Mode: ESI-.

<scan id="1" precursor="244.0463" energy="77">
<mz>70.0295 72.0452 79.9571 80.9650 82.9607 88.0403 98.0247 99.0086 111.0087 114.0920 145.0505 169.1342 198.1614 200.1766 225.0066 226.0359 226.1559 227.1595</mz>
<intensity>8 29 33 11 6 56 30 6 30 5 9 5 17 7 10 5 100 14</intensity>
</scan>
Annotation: C9H10NO7-; most likely C9H11NO7 as [M-H]-. No structure assigned. Much of the strong signal is not assigned to this ion. The spectrum may be mixed. Elutes at 18.4 min.

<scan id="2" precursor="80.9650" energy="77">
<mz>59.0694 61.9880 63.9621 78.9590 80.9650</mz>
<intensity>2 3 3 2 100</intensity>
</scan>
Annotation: Composition HO3S-; not identified further. May be an in-source fragment. Elutes at 18.1 min.

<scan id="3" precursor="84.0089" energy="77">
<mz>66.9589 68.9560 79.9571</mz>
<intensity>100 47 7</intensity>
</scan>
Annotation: C3H2NO2-; most likely C3H3NO2 as [M-H]-. No structure assigned. Elutes at 18.3 min.

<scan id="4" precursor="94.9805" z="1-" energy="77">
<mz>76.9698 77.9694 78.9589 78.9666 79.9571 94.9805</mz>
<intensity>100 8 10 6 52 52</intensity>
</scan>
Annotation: Likely inorganic or metal-containing ion. Confidence 0.80. Elutes at 18.5 min.

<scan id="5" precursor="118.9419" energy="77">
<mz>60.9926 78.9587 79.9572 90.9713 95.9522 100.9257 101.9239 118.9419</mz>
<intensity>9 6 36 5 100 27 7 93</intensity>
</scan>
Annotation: Likely inorganic or metal-containing ion. Confidence 0.80. The spectrum may be mixed. Elutes at 18.3 min.

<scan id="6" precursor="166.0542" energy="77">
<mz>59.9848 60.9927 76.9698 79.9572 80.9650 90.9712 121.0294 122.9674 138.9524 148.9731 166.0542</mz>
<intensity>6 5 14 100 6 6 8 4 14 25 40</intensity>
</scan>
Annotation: C5H12NO3S-; most likely C5H13NO3S as [M-H]-. No structure assigned. Class: Organic sulfonic acids and derivatives. Confidence 0.84. Elutes at 18.3 min.
Chance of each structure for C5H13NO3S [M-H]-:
- 2-(propylamino)ethanesulfonic acid, CCCNCCS(=O)(=O)O (8%)
- 2-(propan-2-ylamino)ethanesulfonic acid, CC(C)NCCS(=O)(=O)O (4%)
- none of these (88%)
Peak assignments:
- 60.9927: CHO3- loss of C4H11NS
- 76.9698: CHO2S- loss of C4H11NO
- 80.9650: HO3S- loss of C5H11N
- 166.0542: C5H12NO3S- (precursor)

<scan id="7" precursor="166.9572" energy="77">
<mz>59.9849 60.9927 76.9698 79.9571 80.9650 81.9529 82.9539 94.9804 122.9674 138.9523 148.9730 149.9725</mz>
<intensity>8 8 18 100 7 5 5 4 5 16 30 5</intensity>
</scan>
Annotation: Likely inorganic or metal-containing ion. Confidence 0.80. Elutes at 18.2 min.

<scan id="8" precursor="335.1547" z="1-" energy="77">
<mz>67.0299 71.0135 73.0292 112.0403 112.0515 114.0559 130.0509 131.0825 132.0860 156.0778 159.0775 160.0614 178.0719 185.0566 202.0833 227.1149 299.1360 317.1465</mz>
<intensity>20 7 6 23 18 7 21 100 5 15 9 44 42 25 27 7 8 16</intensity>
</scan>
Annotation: Small ions: 156.0778 C6H10N3O2-, 131.0825 C5H11N2O2-, 130.0509 C5H8NO3-, 114.0559 C5H8NO2-, 112.0515 C4H6N3O-, 112.0403 C5H6NO2-, 73.0292 C3H5O2-, 71.0135 C3H3O2-, 67.0299 C3H3N2-. Elutes at 18.3 min.

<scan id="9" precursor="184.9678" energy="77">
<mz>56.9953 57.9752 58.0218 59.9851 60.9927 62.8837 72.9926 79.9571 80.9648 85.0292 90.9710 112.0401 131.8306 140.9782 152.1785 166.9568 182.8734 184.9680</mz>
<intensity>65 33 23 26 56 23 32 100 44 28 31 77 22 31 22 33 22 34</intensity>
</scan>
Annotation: Neutral losses: H2O to 166.9568, CO2 to 140.9782. Elutes at 18.1 min.

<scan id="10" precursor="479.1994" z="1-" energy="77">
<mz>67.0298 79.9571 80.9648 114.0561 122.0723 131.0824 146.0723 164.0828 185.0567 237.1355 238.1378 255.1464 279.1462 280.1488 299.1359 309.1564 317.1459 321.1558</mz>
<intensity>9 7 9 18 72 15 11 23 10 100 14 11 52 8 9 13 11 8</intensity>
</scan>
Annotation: Tentative formulas, best first: C18H31N4O11- (score 0.74, explains 85%). If right, neutral C18H32N4O11, [M-H]-. Under C18H31N4O11-: assigned ions: 309.1564 C14H21N4O4-, 299.1359 C12H19N4O5-, 279.1462 C13H19N4O3-, 255.1464 C11H19N4O3-, 237.1355 C11H17N4O2-, 185.0567 C7H9N2O4-, 164.0828 C8H10N3O-, 146.0723 C8H8N3-, 131.0824 C5H11N2O2-, 122.0723 C6H8N3-, 114.0561 C5H8NO2-, 67.0298 C3H3N2-. Neutral losses: C6H10O5 to 317.1459. Elutes at 18.2 min.

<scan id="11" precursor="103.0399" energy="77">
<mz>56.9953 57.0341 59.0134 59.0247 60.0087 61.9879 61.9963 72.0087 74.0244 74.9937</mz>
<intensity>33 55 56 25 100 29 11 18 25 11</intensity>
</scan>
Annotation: Composition C4H7O3-; not identified further. Much of the strong signal is not assigned to this ion. The spectrum may be mixed. Elutes at 18.4 min.

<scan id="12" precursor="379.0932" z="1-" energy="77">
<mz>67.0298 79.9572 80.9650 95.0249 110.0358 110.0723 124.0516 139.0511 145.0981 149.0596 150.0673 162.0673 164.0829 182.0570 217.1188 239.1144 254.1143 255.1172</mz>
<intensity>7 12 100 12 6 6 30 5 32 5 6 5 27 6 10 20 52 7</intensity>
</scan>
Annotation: Tentative formulas, best first: C12H19N4O8S- (score 0.18, explains 97%). Small ions: 145.0981 C6H13N2O2-, 139.0511 C6H7N2O2-, 124.0516 C5H6N3O-, 110.0723 C5H8N3-, 110.0358 C4H4N3O-, 95.0249 C4H3N2O-, 67.0298 C3H3N2-. Elutes at 18.0 min.

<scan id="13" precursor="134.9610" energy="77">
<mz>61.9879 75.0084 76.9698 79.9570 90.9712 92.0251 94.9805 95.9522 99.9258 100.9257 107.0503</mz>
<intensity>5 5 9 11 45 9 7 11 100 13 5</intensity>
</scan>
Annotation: Likely inorganic or metal-containing ion. Confidence 0.80. Elutes at 18.2 min.

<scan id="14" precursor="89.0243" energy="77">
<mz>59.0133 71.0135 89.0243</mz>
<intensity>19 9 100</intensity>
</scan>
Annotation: [M-H]- of C3H6O3; a weak lead is Glyceraldehyde, O=CC(O)CO or something close to it. Confidence 0.53. Elutes at 18.2 min.
Chance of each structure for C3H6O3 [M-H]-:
- Lactic acid, CC(O)C(=O)O (30%)
- Glyceraldehyde, O=CC(O)CO (23%)
- none of these (47%)
Peak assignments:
- 59.0133: C2H3O2- loss of CH2O
- 71.0135: C3H3O2- loss of H2O
- 89.0243: C3H5O3- (precursor)

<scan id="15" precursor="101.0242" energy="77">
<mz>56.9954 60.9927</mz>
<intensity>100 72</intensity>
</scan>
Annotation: Ion formula probably C4H5O3-. Another ion of the same compound would help confirm this. Much of the strong signal is not assigned to this ion. The spectrum may be mixed. Elutes at 18.2 min.

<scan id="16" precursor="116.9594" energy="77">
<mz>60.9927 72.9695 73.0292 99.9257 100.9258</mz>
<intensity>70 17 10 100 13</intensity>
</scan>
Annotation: Likely inorganic or metal-containing ion. Confidence 0.80. Elutes at 18.1 min.

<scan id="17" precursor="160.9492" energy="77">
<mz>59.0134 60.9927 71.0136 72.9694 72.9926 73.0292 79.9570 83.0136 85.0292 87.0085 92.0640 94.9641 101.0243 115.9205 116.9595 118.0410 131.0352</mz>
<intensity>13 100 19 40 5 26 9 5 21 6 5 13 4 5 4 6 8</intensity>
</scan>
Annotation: Not annotated. Elutes at 18.3 min.

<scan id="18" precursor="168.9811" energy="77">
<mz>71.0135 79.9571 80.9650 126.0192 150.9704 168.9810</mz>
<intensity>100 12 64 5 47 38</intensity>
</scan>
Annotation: Likely 3-sulfolactic acid, O=C(O)C(O)CS(=O)(=O)O (C3H6O6S, [M-H]-). Confidence 0.76. Elutes at 18.3 min.
Chance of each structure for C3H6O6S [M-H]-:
- 3-sulfolactic acid, O=C(O)C(O)CS(=O)(=O)O (76%)
- none of these (24%)
Peak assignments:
- 71.0135: C3H3O2- loss of H2O4S
- 80.9650: HO3S- loss of C3H4O3
- 150.9704: C3H3O5S- loss of H2O
- 168.9810: C3H5O6S- (precursor)

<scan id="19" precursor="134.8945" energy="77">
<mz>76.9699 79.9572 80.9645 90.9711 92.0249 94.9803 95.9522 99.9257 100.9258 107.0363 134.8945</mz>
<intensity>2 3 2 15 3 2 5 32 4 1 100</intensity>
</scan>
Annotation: Likely inorganic or metal-containing ion. Confidence 0.80. The spectrum may be mixed. Elutes at 18.2 min.

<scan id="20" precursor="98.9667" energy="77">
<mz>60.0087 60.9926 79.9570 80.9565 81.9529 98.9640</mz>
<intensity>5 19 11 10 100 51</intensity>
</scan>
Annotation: Likely inorganic or metal-containing ion. Confidence 0.80. Elutes at 18.4 min.

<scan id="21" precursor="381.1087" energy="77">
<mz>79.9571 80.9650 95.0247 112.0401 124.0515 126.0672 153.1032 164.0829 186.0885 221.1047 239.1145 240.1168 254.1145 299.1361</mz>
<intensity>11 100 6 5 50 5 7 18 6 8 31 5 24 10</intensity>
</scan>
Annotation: Tentative formulas, best first: C12H21N4O8S- (score 0.72, explains 97%). If right, neutral C12H22N4O8S, [M-H]-. Under C12H21N4O8S-: fragment formulas: 299.1361 C12H19N4O5-, 254.1145 C11H16N3O4-, 239.1145 C10H15N4O3-, 221.1047 C10H13N4O2-, 186.0885 C7H12N3O3-, 164.0829 C8H10N3O-, 153.1032 C8H13N2O-, 126.0672 C5H8N3O-, 124.0515 C5H6N3O-, 112.0401 C5H6NO2-, 95.0247 C4H3N2O-, 80.9650 HO3S-. Elutes at 18.1 min.

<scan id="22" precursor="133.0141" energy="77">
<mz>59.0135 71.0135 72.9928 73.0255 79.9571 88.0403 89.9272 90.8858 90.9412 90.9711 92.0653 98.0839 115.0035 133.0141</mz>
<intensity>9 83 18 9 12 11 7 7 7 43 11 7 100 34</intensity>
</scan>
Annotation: Ion formula probably C4H5O5-. This spectrum alone may not be enough to confirm it. Confidence 0.77. Elutes at 18.4 min.
Peak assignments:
- 59.0135: C2H3O2- loss of C2H2O3
- 71.0135: C3H3O2- loss of CH2O3
- 72.9928: C2HO3- loss of C2H4O2
- 115.0035: C4H3O4- loss of H2O
- 133.0141: C4H5O5- (precursor)

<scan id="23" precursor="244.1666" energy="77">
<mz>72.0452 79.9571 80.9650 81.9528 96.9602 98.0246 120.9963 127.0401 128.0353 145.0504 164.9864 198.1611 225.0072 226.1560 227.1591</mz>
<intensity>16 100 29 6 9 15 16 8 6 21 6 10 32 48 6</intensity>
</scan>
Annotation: Composition C11H22N3O3-; not identified further. This scan alone may not settle the call. Much of the strong signal is not assigned to this ion. Elutes at 18.2 min.

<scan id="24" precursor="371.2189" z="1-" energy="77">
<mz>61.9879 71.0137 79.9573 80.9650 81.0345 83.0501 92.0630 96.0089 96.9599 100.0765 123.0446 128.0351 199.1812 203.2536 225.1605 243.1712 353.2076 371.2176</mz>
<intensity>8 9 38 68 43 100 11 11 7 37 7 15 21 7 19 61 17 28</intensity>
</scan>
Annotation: [M-H]- of C18H32N2O6; a weak lead is O=C(O)CCCCC(=O)NCCCCCCNC(=O)CCCCC(=O)O or something close to it. Confidence 0.52. Elutes at 18.2 min.
Chance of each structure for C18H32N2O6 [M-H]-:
- O=C(O)CCCCC(=O)NCCCCCCNC(=O)CCCCC(=O)O (44%)
- none of these (56%)
Peak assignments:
- 71.0137: C3H3O2-
- 81.0345: C5H5O-
- 83.0501: C5H7O-
- 92.0630: C7H8-•
- 96.0089: C4H2NO2-
- 100.0765: C5H10NO-
- 123.0446: C7H7O2-
- 128.0351: C5H6NO3-
- 199.1812: C11H23N2O- loss of C7H8O5
- 225.1605: C12H21N2O2- loss of C6H10O4
- 243.1712: C12H23N2O3- loss of C6H8O3
- 353.2076: C18H29N2O5- loss of H2O
- 371.2176: C18H31N2O6- (precursor)

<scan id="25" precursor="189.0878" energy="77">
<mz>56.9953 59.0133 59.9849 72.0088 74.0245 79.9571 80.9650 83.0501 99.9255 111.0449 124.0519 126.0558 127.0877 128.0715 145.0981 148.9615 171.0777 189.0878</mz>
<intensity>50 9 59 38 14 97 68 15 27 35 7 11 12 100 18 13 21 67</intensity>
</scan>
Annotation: Tentatively 2,6-diaminopimelic acid, NC(CCCC(N)C(=O)O)C(=O)O (C7H14N2O4, [M-H]-). Class: Carboxylic acids and derivatives. Confidence 0.57. Elutes at 18.1 min.
Chance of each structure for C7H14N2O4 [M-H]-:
- 2,6-diaminopimelic acid, NC(CCCC(N)C(=O)O)C(=O)O (57%)
- 2-amino-6-[formyl(hydroxy)amino]hexanoic acid, NC(CCCCN(O)C=O)C(=O)O (8%)
- 2-amino-5-(carboxymethylamino)pentanoic acid, NC(CCCNCC(=O)O)C(=O)O (5%)
- none of these (30%)
Peak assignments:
- 59.0133: C2H3O2- loss of C5H10N2O2
- 72.0088: C2H2NO2- loss of C5H11NO2
- 74.0245: C2H4NO2- loss of C5H9NO2
- 83.0501: C5H7O- loss of C2H6N2O3
- 111.0449: C6H7O2- loss of CH6N2O2
- 126.0558: C6H8NO2- loss of CH5NO2
- 127.0877: C6H11N2O- loss of CH2O3
- 128.0715: C6H10NO2- loss of CH3NO2
- 145.0981: C6H13N2O2- loss of CO2
- 171.0777: C7H11N2O3- loss of H2O
- 189.0878: C7H13N2O4- (precursor)

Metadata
Organism listed for the study: Mus musculus
Instrument: Thermo Q Exactive Orbitrap
This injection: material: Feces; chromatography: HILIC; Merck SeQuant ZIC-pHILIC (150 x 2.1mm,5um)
Title: Human to mouse microbiota transfer model demonstrates disease-modifying effects of the short-chain fatty acid biotherapy modified microbiota
Accession: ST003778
